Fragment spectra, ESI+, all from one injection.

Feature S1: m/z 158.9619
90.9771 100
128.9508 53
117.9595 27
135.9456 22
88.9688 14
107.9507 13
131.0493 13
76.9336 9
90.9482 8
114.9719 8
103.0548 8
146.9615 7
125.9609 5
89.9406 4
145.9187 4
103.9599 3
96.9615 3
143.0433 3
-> Reads as inorganic or metal-containing ion. (p = 0.80). RT = 6.1 min

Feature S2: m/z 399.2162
159.0085 100
313.1807 80 C20H25O3+ loss of C4H6O2
399.2172 54 C24H31O5+ precursor
194.9353 8
132.1609 5
318.1702 5
117.1485 4
309.7953 4
-> Tentative composition C24H31O5+. (p = 0.88). RT = 7.3 min.
Possible structures for C24H30O5 [M+H]+ (probability): C=C(C)C(=O)OCCOc1cc(C)ccc1-c1ccc(CCC(CO)CO)cc1, p=12%; other, p=88%

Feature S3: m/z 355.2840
95.0860 100 C7H11+
81.0704 98 C6H9+
245.2261 64 C18H29+
109.1015 55 C8H13+
263.2368 54 C18H31O+ loss of C3H8O3
337.2734 49
121.1014 40 C9H13+
133.1013 34 C10H13+
123.1170 31 C9H15+
93.0704 30 C7H9+
161.1324 29 C12H17+
97.1016 27 C7H13+
107.0858 26 C8H11+
135.1169 24 C10H15+
83.0861 24 C6H11+
175.1482 24 C13H19+
147.1167 22 C11H15+
119.0857 22 C9H11+
163.1479 22 C12H19+
79.0548 21 C6H7+
149.1323 20 C11H17+
91.0548 18 C7H7+
-> Ion C21H39O4+, likely [M+H]+ of C21H38O4; structure open. (p = 0.95). RT = 7.6 min

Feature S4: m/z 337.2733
337.2731 100 C21H37O3+ precursor
81.0705 64 C6H9+
95.0859 62 C7H11+
109.1011 36 C8H13+
83.0860 24 C6H11+
79.0548 18 C6H7+
93.0705 15 C7H9+
97.1015 14 C7H13+
123.1169 14 C9H15+
107.0857 14 C8H11+
133.1015 13 C10H13+
119.0859 13 C9H11+
121.1017 12 C9H13+
263.2366 11 C18H31O+ loss of C3H6O2
149.1321 11 C11H17+
163.1484 10 C12H19+
91.0547 9 C7H7+
245.2258 8
200.9740 8
105.0703 7 C8H9+
161.1324 7 C12H17+
111.1169 7 C8H15+
-> Ion C21H37O3+, likely [M+H-H2O]+ of C21H38O4; structure open. (p = 0.86). RT = 7.6 min

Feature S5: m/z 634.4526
89.0601 100 C4H9O2+
133.0862 52 C6H13O3+
291.2315 28
247.2072 26 C17H27O+
87.0449 23 C4H7O2+
121.0654 22 C8H9O+
85.1021 18 C6H13+
147.0809 15 C10H11O+
165.0916 12 C10H13O2+
226.9538 9
274.9129 8
131.0709 7 C6H11O3+
374.8275 7
93.0706 6 C7H9+
433.2645 6
571.7339 6
526.3458 6
163.8615 6
209.1197 6
570.9771 6
-> [M+NH4]+ of C33H60O10; best candidate, uncertain: Nonoxynol-9, CCCCCCCCCc1ccc(OCCOCCOCCOCCOCCOCCOCCOCCOCCO)cc1. Class: Phenol ethers. (p = 0.61). RT = 6.8 min.
Possible structures for C33H60O10 [M+NH4]+ (probability): Nonoxynol-9, CCCCCCCCCc1ccc(OCCOCCOCCOCCOCCOCCOCCOCCOCCO)cc1, p=61%; CCC(C)CCC(CC)c1ccc(OCCOCCOCCOCCOCCOCCOCCOCCOCCO)cc1, p=6%; CCC(C)CC(C)(CC)c1ccc(OCCOCCOCCOCCOCCOCCOCCOCCOCCO)cc1, p=5%; CCCCCCCCCc1ccccc1OCCOCCOCCOCCOCCOCCOCCOCCOCCO, p=3%; other, p=25%

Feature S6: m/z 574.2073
493.1282 100 C30H21O7+ loss of C2H11NO2
405.1114 57
525.1545 53 C31H25O8+ loss of CH7NO
377.1165 52
465.1338 38 C29H21O6+
433.1062 34
437.1387 27 C28H21O5+
239.1066 24 C16H15O2+
349.1225 21 C25H17O2+
497.1624 20
180.0933 15 C14H12+•
321.1270 10
378.1245 9
133.8796 8
235.0752 7 C16H11O2+
207.0804 7 C15H11O+
196.9753 7
406.1193 7
-> Ion C32H32NO9+, likely [M+NH4]+ of C32H28O9; structure open. (p = 0.71). RT = 6.2 min

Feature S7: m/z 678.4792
89.0602 100 C4H9O2+
133.0860 52 C6H13O3+
87.0445 29 C4H7O2+
121.0649 26 C8H9O+
247.2060 22 C17H27O+
291.2320 21 C19H31O2+
147.0804 21 C10H11O+
85.1019 15 C6H13+
135.0806 10 C9H11O+
177.1113 7
444.4185 7
514.6564 6
91.0549 6 C7H7+
80.0454 6
91.0728 6
123.0808 5 C8H11O+
208.7732 5
84.9184 5
179.0545 5 C6H11O6+
-> [M+NH4]+ of C35H64O11; a weak lead is CCCCCCCCCc1ccc(OCCOCCOCCOCCOCCOCCOCCOCCOCCOCCO)cc1 or something close to it. (p = 0.52). RT = 6.8 min.
Possible structures for C35H64O11 [M+NH4]+ (probability): CCCCCCCCCc1ccc(OCCOCCOCCOCCOCCOCCOCCOCCOCCOCCO)cc1, p=17%; CCCCCCC(C)(C)c1ccc(OCCOCCOCCOCCOCCOCCOCCOCCOCCOCCO)cc1, p=14%; CC(C)CC(C)CC(C)c1ccc(OCCOCCOCCOCCOCCOCCOCCOCCOCCOCCO)cc1, p=6%; other, p=63%

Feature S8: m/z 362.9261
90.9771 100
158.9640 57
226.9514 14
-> Probably not a sample metabolite as such: salt cluster ion, C5H5O10Na6+. (p = 0.94). RT = 8.2 min

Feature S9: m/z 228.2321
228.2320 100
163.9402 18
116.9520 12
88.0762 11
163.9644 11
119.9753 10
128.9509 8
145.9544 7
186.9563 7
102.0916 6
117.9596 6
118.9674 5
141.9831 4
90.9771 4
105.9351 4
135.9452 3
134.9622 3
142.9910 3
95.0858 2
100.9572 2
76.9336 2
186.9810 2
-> Ion formula C14H30NO+; adduct and structure open. RT = 6.8 min

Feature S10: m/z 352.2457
81.0190 100 CH5O4+
194.1152 87 C9H17NNaO2+
150.0890 25 C7H13NNaO+
94.0266 25 C3H5NNaO+
165.1127 19 C7H17O4+
180.1003 13 C8H15NNaO2+
136.0734 10 C6H11NNaO+
108.0428 7 C4H7NNaO+
210.1108 6 C9H17NNaO3+
290.7527 5
165.1006 5
-> Ion C18H35NNaO4+, likely [M+Na]+ of C18H35NO4; structure open. (p = 0.78). RT = 7.2 min.
Possible structures for C18H35NO4 [M+Na]+ (probability): CCCCCCCCC1OOC(CCCCCCCC(N)=O)O1 (in silico), p=19%; other, p=81%

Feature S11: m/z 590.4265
89.0602 100
133.0860 55
121.0650 35 C8H9O+
291.2310 31
247.2053 27 C17H27O+
165.0911 19 C10H13O2+
147.0807 18 C10H11O+
85.1018 16 C6H13+
87.0444 14 C4H7O2+
573.4025 11 C31H57O9+ loss of NH3
332.1843 8
353.0979 7
163.1112 7 C11H15O+
361.2529 6
-> [M+NH4]+ of C31H56O9; a weak lead is CCCCCCCCCc1ccc(OCCOCCOCCOCCOCCOCCOCCOCCO)cc1 or something close to it. Class: Phenol ethers. (p = 0.52). RT = 6.8 min.
Possible structures for C31H56O9 [M+NH4]+ (probability): CCCCCCCCCc1ccc(OCCOCCOCCOCCOCCOCCOCCOCCO)cc1, p=30%; CCCCCCC(C)(C)c1ccc(OCCOCCOCCOCCOCCOCCOCCOCCO)cc1, p=20%; other, p=50%

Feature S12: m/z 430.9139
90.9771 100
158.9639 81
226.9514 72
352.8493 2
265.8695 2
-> Probably not a sample metabolite as such: salt cluster ion, C6H6O12Na7+. (p = 0.84). RT = 8.1 min

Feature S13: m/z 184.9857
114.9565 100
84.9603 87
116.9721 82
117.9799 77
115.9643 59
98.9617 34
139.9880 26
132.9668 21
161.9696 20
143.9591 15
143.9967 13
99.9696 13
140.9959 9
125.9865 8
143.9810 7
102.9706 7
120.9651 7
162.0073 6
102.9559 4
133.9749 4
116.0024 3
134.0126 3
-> Reads as inorganic or metal-containing ion. (p = 0.80). RT = 7.4 min

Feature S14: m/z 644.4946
89.0602 100 C4H9O2+
133.0860 50 C6H13O3+
177.1129 12 C8H17O4+
85.1017 11 C6H13+
117.0912 9 C6H13O2+
97.1016 6 C7H13+
87.0447 5 C4H7O2+
427.2779 5
199.1283 4
-> [M+NH4]+ of C32H66O11; a weak lead is CCCCCCCCCCCCOCCOCCOCCOCCOCCOCCOCCOCCOCCOCCO or something close to it. Class: Organooxygen compounds. (p = 0.66). RT = 7.1 min.
Possible structures for C32H66O11 [M+NH4]+ (probability): CCCCCCCCCCCCOCCOCCOCCOCCOCCOCCOCCOCCOCCOCCO, p=66%; CC(C)CC(C)CC(CC(C)C)OCCOCCOCCOCCOCCOCCOCCOCCOCCOCCO, p=3%; other, p=31%

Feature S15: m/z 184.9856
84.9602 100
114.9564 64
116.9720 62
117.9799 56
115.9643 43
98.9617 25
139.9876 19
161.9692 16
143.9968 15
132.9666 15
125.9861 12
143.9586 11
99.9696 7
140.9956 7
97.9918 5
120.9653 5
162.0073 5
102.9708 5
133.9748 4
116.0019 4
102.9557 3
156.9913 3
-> Reads as inorganic or metal-containing ion. (p = 0.80). RT = 6.2 min

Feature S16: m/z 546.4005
89.0602 100
133.0861 57
121.0648 43 C8H9O+
291.2318 27 C19H31O2+
247.2061 22 C17H27O+
85.1018 22 C6H13+
87.0445 18 C4H7O2+
165.0913 17 C10H13O2+
147.0809 13 C10H11O+
177.1124 12
403.2330 10 C20H35O8+
209.1183 8 C12H17O3+
135.0812 7 C9H11O+
347.8110 6
510.2476 6
127.9060 5
192.8533 5
-> [M+NH4]+ of C29H52O8; a weak lead is CCCCCCCCCc1ccc(OCCOCCOCCOCCOCCOCCOCCO)cc1 or something close to it. Class: Benzene and substituted derivatives. (p = 0.52). RT = 6.9 min.
Possible structures for C29H52O8 [M+NH4]+ (probability): CCCCCCCCCc1ccc(OCCOCCOCCOCCOCCOCCOCCO)cc1, p=22%; CCCCCCC(C)(C)c1ccc(OCCOCCOCCOCCOCCOCCOCCO)cc1, p=18%; other, p=60%

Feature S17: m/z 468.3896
89.0602 100
133.0858 40
85.1017 15 C6H13+
451.3617 13
177.1123 8
257.2477 6 C16H33O2+
97.1017 5 C7H13+
111.1170 5 C8H15+
283.1757 4 C12H27O7+
87.0445 4
99.1172 4
117.0913 3
318.7362 2
296.7399 2
-> Ion C24H54NO7+, likely [M+NH4]+ of C24H50O7; structure open. Class: Organooxygen compounds. (p = 0.81). RT = 7.3 min.
Possible structures for C24H50O7 [M+NH4]+ (probability): Hexaethylene glycol monododecyl ether, CCCCCCCCCCCCOCCOCCOCCOCCOCCOCCO, p=38%; CCCCCCCCCCC(C)OCCOCCOCCOCCOCCOCCO (in silico), p=5%; other, p=57%

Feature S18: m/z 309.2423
179.1429 100 C12H19O+
135.1168 37 C10H15+
277.2162 36 C18H29O2+ loss of CH4O
93.0703 33 C7H9+
81.0704 32 C6H9+
121.1013 28 C9H13+
79.0548 24 C6H7+
95.0860 24 C7H11+
107.0859 23 C8H11+
99.0808 21 C6H11O+
151.1112 15 C10H15O+
91.0547 15 C7H7+
133.1014 14 C10H13+
161.1325 13 C12H17+
119.0858 13 C9H11+
105.0702 11 C8H9+
149.1326 11 C11H17+
109.1016 8 C8H13+
90.9772 7
83.0861 7 C6H11+
163.1121 6 C11H15O+
95.0496 6 C6H7O+
-> A weak lead: FA 18:3;O methyl ester, C19H32O3, [M+H]+. (p = 0.64). RT = 8.0 min

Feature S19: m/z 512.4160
89.0602 100 C4H9O2+
133.0860 44 C6H13O3+
85.1018 16 C6H13+
177.1123 7 C8H17O4+
194.9405 7
495.3888 6
97.1019 5 C7H13+
257.2480 3
217.9574 3
327.2025 3
232.7841 2
187.9548 2
111.1174 2
87.0444 2
117.0913 2
347.0177 2
345.9650 2
-> [M+NH4]+ of C26H54O8; a weak lead is Dodecylheptaglycol, CCCCCCCCCCCCOCCOCCOCCOCCOCCOCCOCCO or something close to it. Class: Organooxygen compounds. (p = 0.69). RT = 7.2 min.
Possible structures for C26H54O8 [M+NH4]+ (probability): Dodecylheptaglycol, CCCCCCCCCCCCOCCOCCOCCOCCOCCOCCOCCO, p=69%; other, p=31%

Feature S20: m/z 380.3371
89.0602 100
133.0860 39
363.3097 27
195.1228 25 C8H19O5+
85.1016 14 C6H13+
177.1125 9
151.0966 6 C6H15O4+
107.0706 3
248.2188 2
152.8259 2
176.2136 2
-> Likely 3,6,9,12-Tetraoxatetracosan-1-ol, CCCCCCCCCCCCOCCOCCOCCOCCO or a close isomer (C20H42O5, [M+NH4]+). Class: Organooxygen compounds. (p = 0.82). RT = 7.4 min.
Possible structures for C20H42O5 [M+NH4]+ (probability): 3,6,9,12-Tetraoxatetracosan-1-ol, CCCCCCCCCCCCOCCOCCOCCOCCO, p=82%; 2-[2-[2-[2-(3-methylundecoxy)ethoxy]ethoxy]ethoxy]ethanol, CCCCCCCCC(C)CCOCCOCCOCCOCCO, p=6%; other, p=12%

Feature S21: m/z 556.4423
89.0602 100 C4H9O2+
133.0859 41 C6H13O3+
85.1017 12 C6H13+
177.1113 10
117.0912 6 C6H13O2+
257.2467 4
539.4144 4
97.1017 4
87.0446 3
111.1175 3
549.5999 2
371.2299 2
145.8929 2
422.2801 2
-> [M+NH4]+ of C28H58O9; a weak lead is Octaethylene glycol monododecyl ether, CCCCCCCCCCCCOCCOCCOCCOCCOCCOCCOCCOCCO or something close to it. Class: Organooxygen compounds. (p = 0.58). RT = 7.2 min.
Possible structures for C28H58O9 [M+NH4]+ (probability): Octaethylene glycol monododecyl ether, CCCCCCCCCCCCOCCOCCOCCOCCOCCOCCOCCOCCO, p=58%; other, p=42%

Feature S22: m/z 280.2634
95.0859 100 C7H11+
81.0704 91 C6H9+
263.2365 77
245.2261 72 C18H29+ loss of H2O + NH3
109.1014 69 C8H13+
280.2629 46 C18H34NO+ precursor
83.0860 45 C6H11+
97.1016 37 C7H13+
133.1012 37 C10H13+
123.1169 37 C9H15+
121.1013 32 C9H13+
147.1166 31 C11H15+
119.0857 25 C9H11+
107.0859 25 C8H11+
149.1323 24 C11H17+
93.0703 24 C7H9+
161.1322 23
135.1167 23 C10H15+
175.1482 21
163.1480 18 C12H19+
137.1325 17 C10H17+
105.0700 16 C8H9+
-> Probably FA 18:2 amide, C18H33NO, as [M+H]+. (p = 0.79). RT = 7.5 min

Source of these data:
Source: Stachytarpheta cayennensis
MS platform: Q Exactive
Sample: extract: methanol-water (4:1); material: plant; method: C18 reverse phase, positive mode, Q Exactive; latitude and longitude as deposited: 21.62 N, 158.02 W
Title: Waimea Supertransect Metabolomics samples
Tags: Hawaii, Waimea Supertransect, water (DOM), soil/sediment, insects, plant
